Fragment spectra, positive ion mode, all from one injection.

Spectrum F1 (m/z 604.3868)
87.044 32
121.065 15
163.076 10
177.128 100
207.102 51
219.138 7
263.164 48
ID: [M+NH4]+ of C34H50O8, probably Cc1cc(CCC(=O)OCCOCCOCCOC(=O)CCc2cc(C)c(O)c(C(C)(C)C)c2)cc(C(C)(C)C)c1O. Eluted at 323 s.
Fragment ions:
  263.164 C16H23O3+ (piece *CCOC(=O)CCc1cc(C)c(O)c(C(C)(C)C)c1)
  219.138 C14H19O2+ (piece *C(=O)CCc1cc(C)c(O)c(C(C)(C)C)c1)
  207.102 C12H15O3+
  177.128 C12H17O+ (piece *Cc1cc(C)c(O)c(C(C)(C)C)c1)
  163.076 C10H11O2+
  121.065 C8H9O+
  87.044 C4H7O2+
Ranked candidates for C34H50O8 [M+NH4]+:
  Cc1cc(CCC(=O)OCCOCCOCCOC(=O)CCc2cc(C)c(O)c(C(C)(C)C)c2)cc(C(C)(C)C)c1O 85%
  none of these 15%

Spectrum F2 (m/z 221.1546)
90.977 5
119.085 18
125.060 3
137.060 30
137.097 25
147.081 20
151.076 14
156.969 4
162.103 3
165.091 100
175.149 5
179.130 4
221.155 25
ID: Tentatively 2,6-Di-tert-butyl-1,4-benzoquinone, CC(C)(C)C1=CC(=O)C=C(C(C)(C)C)C1=O (C14H20O2, [M+H]+). Eluted at 307 s.
Fragment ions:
  221.155 precursor
  175.149 C13H19+ (loss of CH2O2)
  165.091 C10H13O2+ (loss of C4H8)
  151.076 C9H11O2+ (loss of C5H10)
  147.081 C10H11O+ (loss of C4H10O)
  137.097 C9H13O+ (loss of C5H8O)
  137.060 C8H9O2+ (loss of C6H12)
  119.085 C9H11+ (loss of C5H10O2)
Ranked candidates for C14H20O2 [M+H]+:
  2,6-Di-tert-butyl-1,4-benzoquinone, CC(C)(C)C1=CC(=O)C=C(C(C)(C)C)C1=O 64%
  CC(C)(C)C1=CC(=O)C(C(C)(C)C)=CC1=O 7%
  2,2,5,7,8-Pentamethyl-6-chromanol, Cc1c(C)c2c(c(C)c1O)CCC(C)(C)O2 6%
  2,6-di(butan-2-yl)cyclohexa-2,5-diene-1,4-dione, CCC(C)C1=CC(=O)C=C(C(C)CC)C1=O 4%
  none of these 19%

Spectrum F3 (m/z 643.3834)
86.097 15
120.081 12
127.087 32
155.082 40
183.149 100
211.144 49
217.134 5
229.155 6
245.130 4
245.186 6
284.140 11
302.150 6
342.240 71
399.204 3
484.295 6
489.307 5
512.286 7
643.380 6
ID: Tentatively CCC(C)C(NC(=O)C1CCCN1C(=O)C(Cc1ccccc1)NC(=O)C1CCCN1C(=O)CN)C(=O)NC(CC(C)C)C(=O)O or a related isomer (C33H50N6O7, [M+H]+). Likely class: Polypeptides. Eluted at 192 s.
Fragment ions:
  643.380 precursor
  512.286 C27H38N5O5+ (loss of C6H13NO2)
  342.240 C17H32N3O4+
  302.150 C16H20N3O3+
  284.140 C16H18N3O2+
  245.186 C12H25N2O3+
  229.155 C11H21N2O3+
  217.134 C13H17N2O+
  211.144 C11H19N2O2+
  183.149 C10H19N2O+
  155.082 C7H11N2O2+
  127.087 C6H11N2O+
  120.081 C8H10N+
  86.097 C5H12N+
Ranked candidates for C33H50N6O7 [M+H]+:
  CCC(C)C(NC(=O)C(NC(=O)C1CCCN1C(=O)C(Cc1ccccc1)NC(=O)C1CCCN1C(=O)CN)C(C)CC)C(=O)O 20%
  CCC(C)C(NC(=O)C1CCCN1C(=O)C(Cc1ccccc1)NC(=O)C1CCCN1C(=O)CN)C(=O)NC(CC(C)C)C(=O)O 8%
  none of these 72%

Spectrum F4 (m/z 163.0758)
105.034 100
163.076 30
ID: C10H11O2+; most likely C10H10O2 as [M+H]+. No structure assigned. Eluted at 316 s.
Fragment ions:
  163.076 precursor
  105.034 C7H5O+ (loss of C3H6O)
Ranked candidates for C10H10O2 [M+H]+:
  1-hexa-1,3,5-triynoxybutan-2-ol, C#CC#CC#COCC(O)CC 30%
  Allyl benzoate, C=CCOC(=O)c1ccccc1 16%
  Benzoylacetone, CC(=O)CC(=O)c1ccccc1 12%
  none of these 42%

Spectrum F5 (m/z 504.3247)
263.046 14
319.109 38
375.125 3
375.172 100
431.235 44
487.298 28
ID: Tentatively CC(C)(C)c1cc2c(c(C(C)(C)C)c1)OP(=O)(O)Oc1c(cc(C(C)(C)C)cc1C(C)(C)C)C2 (C29H43O4P, [M+NH4]+). Eluted at 349 s.
Fragment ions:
  487.298 C29H44O4P+ (loss of NH3)
  431.235 C25H36O4P+ (loss of C4H11N)
  375.172 C21H28O4P+ (loss of C8H19N)
  319.109 C17H20O4P+ (loss of C12H27N)
  263.046 C13H12O4P+
Ranked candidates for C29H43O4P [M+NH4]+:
  CC(C)(C)c1cc2c(c(C(C)(C)C)c1)OP(=O)(O)Oc1c(cc(C(C)(C)C)cc1C(C)(C)C)C2 63%
  none of these 37%

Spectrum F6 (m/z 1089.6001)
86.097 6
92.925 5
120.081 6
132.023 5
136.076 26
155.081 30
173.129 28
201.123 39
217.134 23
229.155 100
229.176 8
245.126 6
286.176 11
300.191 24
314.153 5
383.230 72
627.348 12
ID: Tentatively CCC(C)C(NC(=O)C1CCCN1C(=O)CNC(=O)C1CCCN1C(=O)C(Cc1ccccc1)NC(=O)C1CCCN1C(=O)C(Cc1ccc(O)cc1)NC(=O)C(NC(=O)C(CC(C)C)NC(=O)C(N)CO)C(C)C)C(=O)O or a related isomer (C55H80N10O13, [M+H]+). Eluted at 201 s.
Fragment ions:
  300.191 C14H26N3O4+
  286.176 C13H24N3O4+
  245.126 C10H13N8+
  229.155 C11H21N2O3+
  217.134 C13H17N2O+
  201.123 C9H17N2O3+
  173.129 C8H17N2O2+
  155.081 C7H11N2O2+
  136.076 C8H10NO+
  120.081 C8H10N+
  86.097 C5H12N+

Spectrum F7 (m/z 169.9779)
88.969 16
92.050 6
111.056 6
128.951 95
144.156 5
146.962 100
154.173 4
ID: Likely inorganic or metal-containing ion. Eluted at 306 s.

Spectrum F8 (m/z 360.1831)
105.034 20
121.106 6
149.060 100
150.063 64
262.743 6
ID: Ion formula probably C20H26NO5+. Eluted at 299 s.
Fragment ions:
  149.060 C9H9O2+
  105.034 C7H5O+

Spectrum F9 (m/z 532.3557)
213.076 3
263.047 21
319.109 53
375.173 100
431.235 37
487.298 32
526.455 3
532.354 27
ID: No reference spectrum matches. Tentative formulas, best first: C31H51NO4P+ 0.85. Top candidate: [M+H]+ of C31H50NO4P. Under C31H51NO4P+: peaks explained: 487.298 C29H44O4P+, 431.235 C25H36O4P+, 375.173 C21H28O4P+, 319.109 C17H20O4P+, 263.047 C13H12O4P+. Neutral losses: C2H7N to 487.298. Eluted at 339 s.

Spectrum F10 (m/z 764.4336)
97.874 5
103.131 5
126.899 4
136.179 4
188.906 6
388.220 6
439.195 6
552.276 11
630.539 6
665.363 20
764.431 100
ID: Tentatively CCC(C)C(NC(=O)C(NC(=O)C1CCCN1C(=O)C(Cc1ccccc1)NC(=O)C1CCCN1C(=O)CN)C(C)CC)C(=O)NC(C(=O)O)C(C)C or a related isomer (C38H59N7O8, [M+Na]+). A better scan would help confirm this. Eluted at 199 s.
Ranked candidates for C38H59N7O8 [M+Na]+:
  CCC(C)C(NC(=O)C(NC(=O)C1CCCN1C(=O)C(Cc1ccccc1)NC(=O)C1CCCN1C(=O)CN)C(C)CC)C(=O)NC(C(=O)O)C(C)C 27%
  CCC(C)C(NC(=O)C1CCCN1C(=O)C(Cc1ccccc1)NC(=O)C1CCCN1C(=O)CN)C(=O)NC(CC(C)C)C(=O)NC(C(=O)O)C(C)C 13%
  none of these 60%

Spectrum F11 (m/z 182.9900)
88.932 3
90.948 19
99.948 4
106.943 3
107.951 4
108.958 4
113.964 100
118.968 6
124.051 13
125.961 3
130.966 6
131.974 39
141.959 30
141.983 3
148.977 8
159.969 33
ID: Likely inorganic or metal-containing ion. Eluted at 336 s.

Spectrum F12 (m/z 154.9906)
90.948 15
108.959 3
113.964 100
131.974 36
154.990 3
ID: Likely inorganic or metal-containing ion. Eluted at 303 s.

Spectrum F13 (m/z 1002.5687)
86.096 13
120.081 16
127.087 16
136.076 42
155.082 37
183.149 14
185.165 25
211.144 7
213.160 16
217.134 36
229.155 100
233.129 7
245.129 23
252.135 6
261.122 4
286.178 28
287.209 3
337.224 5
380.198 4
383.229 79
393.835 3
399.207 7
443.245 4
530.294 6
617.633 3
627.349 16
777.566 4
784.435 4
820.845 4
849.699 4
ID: C52H76N9O11+; most likely C52H75N9O11 as [M+H]+. No structure assigned. Eluted at 198 s.
Fragment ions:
  380.198 C22H26N3O3+
  252.135 C12H18N3O3+
  245.129 C14H17N2O2+
  233.129 C13H17N2O2+
  229.155 C11H21N2O3+
  217.134 C13H17N2O+
  213.160 C11H21N2O2+
  211.144 C11H19N2O2+
  185.165 C10H21N2O+
  183.149 C10H19N2O+
  155.082 C7H11N2O2+
  136.076 C8H10NO+
  127.087 C6H11N2O+
  120.081 C8H10N+
  86.096 C5H12N+

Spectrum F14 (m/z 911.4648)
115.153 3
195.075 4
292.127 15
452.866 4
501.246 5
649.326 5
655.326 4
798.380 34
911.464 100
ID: Tentatively CCC(C)C(NC(=O)C1CCCN1C(=O)CNC(=O)C1CCCN1C(=O)C(Cc1ccccc1)NC(=O)C1CCCN1C(=O)C(Cc1ccc(O)cc1)NC(=O)C(N)C(C)C)C(=O)O or a related isomer (C46H64N8O10, [M+Na]+). A better scan would help confirm this. Eluted at 191 s.
Ranked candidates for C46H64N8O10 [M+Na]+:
  CCC(C)C(NC(=O)C1CCCN1C(=O)CNC(=O)C1CCCN1C(=O)C(Cc1ccccc1)NC(=O)C1CCCN1C(=O)C(Cc1ccc(O)cc1)NC(=O)C(N)C(C)C)C(=O)O 52%
  none of these 48%

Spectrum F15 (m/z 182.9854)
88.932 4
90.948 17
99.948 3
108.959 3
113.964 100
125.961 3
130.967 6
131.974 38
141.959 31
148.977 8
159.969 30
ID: Likely inorganic or metal-containing ion. Eluted at 300 s.

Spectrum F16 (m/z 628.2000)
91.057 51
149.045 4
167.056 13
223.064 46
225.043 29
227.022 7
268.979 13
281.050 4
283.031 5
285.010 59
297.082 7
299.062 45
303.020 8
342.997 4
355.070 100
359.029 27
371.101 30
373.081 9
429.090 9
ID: Likely siloxane background ion. Eluted at 349 s.

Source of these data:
Mass spectrometer: Q Exactive
Sample: medium: LB agar; run type: medium control
Project: Pseud Bac timecourse 2
